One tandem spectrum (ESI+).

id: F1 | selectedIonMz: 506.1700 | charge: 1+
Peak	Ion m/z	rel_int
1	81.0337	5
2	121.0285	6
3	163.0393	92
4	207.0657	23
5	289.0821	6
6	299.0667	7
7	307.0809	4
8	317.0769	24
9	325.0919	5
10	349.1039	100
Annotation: Formula candidates: C23H29N3O8P+ 0.20; C21H32NO11S+ 0.18. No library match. RT 2.5 min.

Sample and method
Organism: Cucumis melo (melon)
MS platform: Q Exactive
Material: leaves
Time: 5 days
Treatment: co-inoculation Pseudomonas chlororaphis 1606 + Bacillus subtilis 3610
Study: bacterized leaves
MassIVE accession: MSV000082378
